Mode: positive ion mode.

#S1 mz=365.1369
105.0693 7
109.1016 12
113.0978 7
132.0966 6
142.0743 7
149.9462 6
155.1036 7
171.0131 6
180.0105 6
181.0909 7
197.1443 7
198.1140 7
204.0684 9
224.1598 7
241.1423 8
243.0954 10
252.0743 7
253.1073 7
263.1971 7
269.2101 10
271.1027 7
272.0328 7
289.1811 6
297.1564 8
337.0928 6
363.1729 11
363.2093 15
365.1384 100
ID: Best ion formula, uncertain: C20H22NaO5+. This scan alone may not settle the call. RT = 3.9 min

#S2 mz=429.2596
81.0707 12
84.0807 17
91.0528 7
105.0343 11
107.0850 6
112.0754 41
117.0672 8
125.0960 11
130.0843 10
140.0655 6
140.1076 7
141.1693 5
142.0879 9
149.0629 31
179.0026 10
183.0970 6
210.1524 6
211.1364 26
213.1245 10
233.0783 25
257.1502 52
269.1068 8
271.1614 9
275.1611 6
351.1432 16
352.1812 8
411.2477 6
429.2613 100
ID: Mass differences fit H2O to 411.2477. By mass alone: 142.0879 C7H12NO2+, 84.0807 C5H10N+, 81.0707 C6H9+. RT = 3.9 min

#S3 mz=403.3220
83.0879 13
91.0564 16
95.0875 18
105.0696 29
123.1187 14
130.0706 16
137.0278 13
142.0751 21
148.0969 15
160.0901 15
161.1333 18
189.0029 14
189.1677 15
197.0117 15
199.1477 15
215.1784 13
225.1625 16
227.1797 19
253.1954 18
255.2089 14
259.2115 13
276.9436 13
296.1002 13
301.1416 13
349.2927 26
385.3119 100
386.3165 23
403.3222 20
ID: Fragment formulas: 385.3119 C26H41O2+, 349.2927 C26H37+, 227.1797 C17H23+, 105.0696 C8H9+. Ion formula C26H43O3+; adduct and structure open. Some main peaks are unassigned, so the spectrum may be mixed. RT = 3.9 min

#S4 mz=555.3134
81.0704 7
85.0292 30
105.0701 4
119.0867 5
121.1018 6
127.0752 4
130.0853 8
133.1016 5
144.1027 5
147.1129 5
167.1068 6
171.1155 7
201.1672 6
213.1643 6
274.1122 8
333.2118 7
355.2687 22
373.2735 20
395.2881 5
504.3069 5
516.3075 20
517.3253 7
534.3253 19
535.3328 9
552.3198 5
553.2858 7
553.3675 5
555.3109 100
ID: By mass alone: 121.1018 C9H13+, 85.0292 C4H5O2+, 81.0704 C6H9+. RT = 3.9 min

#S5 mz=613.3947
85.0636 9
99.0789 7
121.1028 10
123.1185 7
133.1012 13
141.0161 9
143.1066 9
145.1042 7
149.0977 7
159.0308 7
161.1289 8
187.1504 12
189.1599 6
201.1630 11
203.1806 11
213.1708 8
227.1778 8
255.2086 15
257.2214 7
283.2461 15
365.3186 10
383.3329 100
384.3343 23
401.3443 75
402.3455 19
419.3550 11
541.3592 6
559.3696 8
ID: Ion formula C33H57O10+; adduct and structure open. Class: Steroids and steroid derivatives. This scan alone may not settle the call. (p = 0.96). RT = 3.9 min

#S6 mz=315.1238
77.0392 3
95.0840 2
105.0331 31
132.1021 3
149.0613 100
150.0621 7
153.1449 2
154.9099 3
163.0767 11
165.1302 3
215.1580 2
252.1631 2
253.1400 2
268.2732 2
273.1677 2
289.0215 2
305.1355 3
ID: Ion C18H19O5+, likely [M+H]+ of C18H18O5; structure open. This scan alone may not settle the call. (p = 0.76). RT = 3.9 min.
Chance of each structure for C18H18O5 [M+H]+: 39% Diethylene glycol dibenzoate, O=C(OCCOCCOC(=O)c1ccccc1)c1ccccc1 | 61% something else

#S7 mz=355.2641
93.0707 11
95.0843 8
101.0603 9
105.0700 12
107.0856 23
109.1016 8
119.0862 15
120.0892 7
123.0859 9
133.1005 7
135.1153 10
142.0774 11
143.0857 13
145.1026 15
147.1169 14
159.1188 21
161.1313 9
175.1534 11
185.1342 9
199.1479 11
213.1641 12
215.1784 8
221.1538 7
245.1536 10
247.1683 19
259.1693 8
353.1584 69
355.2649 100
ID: Ion formula C24H35O2+; adduct and structure open. Class: Steroids and steroid derivatives. Possibly formed in the source. (p = 1.00). RT = 4.0 min

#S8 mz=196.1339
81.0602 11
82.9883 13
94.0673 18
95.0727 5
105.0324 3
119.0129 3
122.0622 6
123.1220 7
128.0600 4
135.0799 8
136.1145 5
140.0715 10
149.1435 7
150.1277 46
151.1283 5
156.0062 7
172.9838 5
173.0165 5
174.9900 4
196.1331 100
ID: Peaks explained: 150.1277 C10H16N+, 140.0715 C7H10NO2+, 135.0799 C9H11O+. Ion formula C11H18NO2+; adduct and structure open. RT = 4.0 min

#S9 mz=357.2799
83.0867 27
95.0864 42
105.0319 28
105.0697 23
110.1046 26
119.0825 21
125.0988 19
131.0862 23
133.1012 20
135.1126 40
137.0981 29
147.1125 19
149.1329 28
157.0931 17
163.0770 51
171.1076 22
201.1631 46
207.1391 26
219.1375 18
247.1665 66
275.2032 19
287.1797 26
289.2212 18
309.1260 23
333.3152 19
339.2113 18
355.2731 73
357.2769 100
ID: Best ion formula, uncertain: C24H37O2+. Some main peaks are unassigned, so the spectrum may be mixed. RT = 4.0 min

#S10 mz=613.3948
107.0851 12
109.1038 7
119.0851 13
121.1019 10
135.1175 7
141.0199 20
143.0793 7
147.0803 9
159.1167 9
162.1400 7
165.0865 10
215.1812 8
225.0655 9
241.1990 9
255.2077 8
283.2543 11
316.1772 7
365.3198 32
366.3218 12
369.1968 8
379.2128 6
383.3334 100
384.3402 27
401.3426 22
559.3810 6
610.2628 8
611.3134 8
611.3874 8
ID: Assigned ions: 401.3426 C27H45O2+, 383.3334 C27H43O+, 141.0199 C6H5O4+, 119.0851 C9H11+. Ion C33H57O10+, likely [M+H]+ of C33H56O10; structure open. (p = 0.81). RT = 4.0 min.
Chance of each structure for C33H56O10 [M+H]+: 38% cholestane-3,7,12,25-tetrol-3-glucuronide, CC(CCCC(C)(C)O)C1CCC2C3C(O)CC4CC(OC5OC(C(=O)O)C(O)C(O)C5O)CCC4(C)C3CC(O)C12C | 3% CC(CO)CCCC(C)C1CCC2C3C(O)CC4CC(OC5OC(C(=O)O)C(O)C(O)C5O)CCC4(C)C3CC(O)C12C (in silico) | 59% something else

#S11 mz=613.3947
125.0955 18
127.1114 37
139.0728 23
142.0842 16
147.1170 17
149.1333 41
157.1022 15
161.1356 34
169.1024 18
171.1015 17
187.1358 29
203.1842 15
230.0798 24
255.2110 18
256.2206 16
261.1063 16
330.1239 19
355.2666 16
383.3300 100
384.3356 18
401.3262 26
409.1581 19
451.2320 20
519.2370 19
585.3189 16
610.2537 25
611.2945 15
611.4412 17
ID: Best ion formula, uncertain: C33H57O10+. RT = 4.0 min

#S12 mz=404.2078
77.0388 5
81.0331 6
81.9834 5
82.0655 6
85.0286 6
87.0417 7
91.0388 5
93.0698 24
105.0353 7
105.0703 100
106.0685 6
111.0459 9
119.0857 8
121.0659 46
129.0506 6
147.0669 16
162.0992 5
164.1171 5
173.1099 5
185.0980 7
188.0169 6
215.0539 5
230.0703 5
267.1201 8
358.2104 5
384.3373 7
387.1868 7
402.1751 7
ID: Best ion formula, uncertain: C22H30NO6+. This scan alone may not settle the call. (p = 0.88). RT = 4.1 min.
Chance of each structure for C22H26O6 [M+NH4]+: 31% Cc1ccc(C2OC3COC(c4ccc(C)cc4)OC3C(C(O)CO)O2)cc1 | 69% something else

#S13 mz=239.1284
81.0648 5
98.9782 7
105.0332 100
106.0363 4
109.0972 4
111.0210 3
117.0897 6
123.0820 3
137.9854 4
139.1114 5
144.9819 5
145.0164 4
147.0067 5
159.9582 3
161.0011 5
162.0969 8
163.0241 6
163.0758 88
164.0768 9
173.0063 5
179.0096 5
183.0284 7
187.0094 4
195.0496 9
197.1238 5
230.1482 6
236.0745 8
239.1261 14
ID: Ion C13H19O4+, likely [M+H]+ of C13H18O4; structure open. Class: Benzene and substituted derivatives. This scan alone may not settle the call. (p = 0.93). RT = 4.1 min.
Chance of each structure for C13H18O4 [M+H]+: 30% 1-(2-hydroxypropoxy)propan-2-yl benzoate, CC(O)COCC(C)OC(=O)c1ccccc1 | 11% 3-(3-hydroxypropoxy)propyl benzoate, O=C(OCCCOCCCO)c1ccccc1 | 5% 2-(2-hydroxypropoxy)propyl benzoate, CC(O)COC(C)COC(=O)c1ccccc1 | 5% 1-(1-hydroxypropan-2-yloxy)propan-2-yl benzoate, CC(CO)OCC(C)OC(=O)c1ccccc1 | 3% 2-(1-hydroxypropan-2-yloxy)propyl benzoate, CC(CO)OC(C)COC(=O)c1ccccc1 | 46% something else

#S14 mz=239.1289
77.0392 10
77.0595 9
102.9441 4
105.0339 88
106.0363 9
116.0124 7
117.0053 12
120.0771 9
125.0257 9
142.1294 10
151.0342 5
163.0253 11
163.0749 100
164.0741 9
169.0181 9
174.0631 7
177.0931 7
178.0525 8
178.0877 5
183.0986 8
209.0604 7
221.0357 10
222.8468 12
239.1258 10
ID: Ion C13H19O4+, likely [M+H]+ of C13H18O4; structure open. This scan alone may not settle the call. (p = 0.92). RT = 4.1 min.
Chance of each structure for C13H18O4 [M+H]+: 17% 1-(2-hydroxypropoxy)propan-2-yl benzoate, CC(O)COCC(C)OC(=O)c1ccccc1 | 8% 1-(1-hydroxypropan-2-yloxy)propan-2-yl benzoate, CC(CO)OCC(C)OC(=O)c1ccccc1 | 8% 2-(2-hydroxypropoxy)propyl benzoate, CC(O)COC(C)COC(=O)c1ccccc1 | 5% 3-(3-hydroxypropoxy)propyl benzoate, O=C(OCCCOCCCO)c1ccccc1 | 4% 2-(1-hydroxypropan-2-yloxy)propyl benzoate, CC(CO)OC(C)COC(=O)c1ccccc1 | 58% something else

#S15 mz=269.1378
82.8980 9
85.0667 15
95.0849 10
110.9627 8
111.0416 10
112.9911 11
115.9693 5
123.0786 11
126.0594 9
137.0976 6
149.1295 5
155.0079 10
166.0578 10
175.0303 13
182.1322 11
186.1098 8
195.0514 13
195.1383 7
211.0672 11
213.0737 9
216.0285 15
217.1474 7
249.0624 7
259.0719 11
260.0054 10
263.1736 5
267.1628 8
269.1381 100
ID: Best ion formula, uncertain: C12H22NaO5+. This ion alone may not settle the call. RT = 4.1 min

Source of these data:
Source: Homo sapiens
Mass spectrometer: maXis
Extract: ethanol extraction
Material: stool
Recent antibiotic use: <1 week
Dataset: CMI - UVA Fecal Metabolomics 10.11.2018
Tags: CMI, GNPS, Fecal, Metabolomics
Repository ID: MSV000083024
